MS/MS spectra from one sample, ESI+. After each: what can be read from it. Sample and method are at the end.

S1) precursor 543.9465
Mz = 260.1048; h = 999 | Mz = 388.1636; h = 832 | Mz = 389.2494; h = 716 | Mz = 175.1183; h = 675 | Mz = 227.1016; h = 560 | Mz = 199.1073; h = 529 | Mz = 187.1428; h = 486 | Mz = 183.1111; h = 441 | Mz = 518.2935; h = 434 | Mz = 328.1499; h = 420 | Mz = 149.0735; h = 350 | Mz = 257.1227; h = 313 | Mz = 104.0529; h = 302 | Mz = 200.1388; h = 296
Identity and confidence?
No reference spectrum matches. Formula: undetermined. Retention 193 s.

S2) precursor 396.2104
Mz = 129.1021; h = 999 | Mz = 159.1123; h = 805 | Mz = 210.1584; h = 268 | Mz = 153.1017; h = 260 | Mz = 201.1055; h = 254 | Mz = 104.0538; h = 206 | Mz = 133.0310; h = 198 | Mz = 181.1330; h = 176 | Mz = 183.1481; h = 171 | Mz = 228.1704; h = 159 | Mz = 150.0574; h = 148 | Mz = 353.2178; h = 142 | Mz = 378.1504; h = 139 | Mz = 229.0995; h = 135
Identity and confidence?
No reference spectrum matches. Formula: undetermined. Retention 194 s.

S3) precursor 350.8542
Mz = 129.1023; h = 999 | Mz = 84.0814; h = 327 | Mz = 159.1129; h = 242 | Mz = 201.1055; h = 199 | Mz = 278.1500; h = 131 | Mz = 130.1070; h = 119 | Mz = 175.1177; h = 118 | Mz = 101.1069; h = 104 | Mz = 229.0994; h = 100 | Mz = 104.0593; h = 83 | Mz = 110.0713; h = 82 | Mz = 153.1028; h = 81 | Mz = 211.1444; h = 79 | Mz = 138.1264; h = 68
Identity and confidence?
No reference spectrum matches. Formula: undetermined. Fragments with one fitting formula: 101.1069 C5H13N2+, 84.0814 C5H10N+. Retention 200 s.

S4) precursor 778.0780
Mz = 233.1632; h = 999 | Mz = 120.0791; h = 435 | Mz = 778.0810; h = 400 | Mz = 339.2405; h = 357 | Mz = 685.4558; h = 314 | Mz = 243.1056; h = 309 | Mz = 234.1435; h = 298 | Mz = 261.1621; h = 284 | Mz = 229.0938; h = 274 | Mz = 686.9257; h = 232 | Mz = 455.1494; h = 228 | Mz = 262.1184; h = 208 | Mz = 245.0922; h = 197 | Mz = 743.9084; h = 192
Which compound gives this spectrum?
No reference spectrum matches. Formula: undetermined. Retention 216 s.

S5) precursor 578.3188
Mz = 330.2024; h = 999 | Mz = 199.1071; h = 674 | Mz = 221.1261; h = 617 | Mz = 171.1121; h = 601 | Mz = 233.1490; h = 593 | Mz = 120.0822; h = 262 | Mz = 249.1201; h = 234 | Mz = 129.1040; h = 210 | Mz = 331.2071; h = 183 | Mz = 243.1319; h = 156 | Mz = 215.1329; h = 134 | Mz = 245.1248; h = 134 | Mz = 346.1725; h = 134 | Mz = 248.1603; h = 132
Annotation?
Best ion formula, uncertain: C28H44N5O8+. Confidence 0.52. Retention 216 s.
Annotated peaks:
  330.2024 C15H28N3O5+
  249.1201 C8H17N4O5+
  248.1603 C10H22N3O4+
  245.1248 C9H17N4O4+
  233.1490 C10H21N2O4+
  199.1071 C9H15N2O3+
  171.1121 C8H15N2O2+
  129.1040 C6H13N2O+
  120.0822 C8H10N+

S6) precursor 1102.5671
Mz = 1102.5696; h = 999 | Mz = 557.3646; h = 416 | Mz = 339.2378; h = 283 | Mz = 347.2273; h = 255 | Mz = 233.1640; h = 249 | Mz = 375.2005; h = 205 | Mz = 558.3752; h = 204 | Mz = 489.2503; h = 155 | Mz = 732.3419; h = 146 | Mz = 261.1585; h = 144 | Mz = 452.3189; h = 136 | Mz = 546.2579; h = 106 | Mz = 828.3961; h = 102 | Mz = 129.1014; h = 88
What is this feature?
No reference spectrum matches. Formula: undetermined. Retention 227 s.

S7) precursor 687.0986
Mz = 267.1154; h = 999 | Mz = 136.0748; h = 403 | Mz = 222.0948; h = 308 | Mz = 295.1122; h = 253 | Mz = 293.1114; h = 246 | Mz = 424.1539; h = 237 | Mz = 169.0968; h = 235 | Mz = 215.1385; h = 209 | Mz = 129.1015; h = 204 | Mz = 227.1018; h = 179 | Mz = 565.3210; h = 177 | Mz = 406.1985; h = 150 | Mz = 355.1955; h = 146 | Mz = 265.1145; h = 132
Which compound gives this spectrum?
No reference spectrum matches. Formula: undetermined. Retention 229 s.

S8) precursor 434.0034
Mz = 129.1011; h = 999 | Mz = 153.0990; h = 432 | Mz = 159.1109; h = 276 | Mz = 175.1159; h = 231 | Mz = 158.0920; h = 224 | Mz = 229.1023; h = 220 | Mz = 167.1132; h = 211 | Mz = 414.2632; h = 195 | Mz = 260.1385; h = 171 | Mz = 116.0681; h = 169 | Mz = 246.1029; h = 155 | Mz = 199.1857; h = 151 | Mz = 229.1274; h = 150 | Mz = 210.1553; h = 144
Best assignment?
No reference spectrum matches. Formula: undetermined. Retention 244 s.

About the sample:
Source: Mus musculus
Acquired on: impact
Health: colorectal cancer
Method: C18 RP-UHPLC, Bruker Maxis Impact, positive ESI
Extract: methanol-water (1:1)
Material: caecum tissue
Project: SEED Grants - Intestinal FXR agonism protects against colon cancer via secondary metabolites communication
Tags: SEED Grants, Mouse, GNPS, Metabolomics
MassIVE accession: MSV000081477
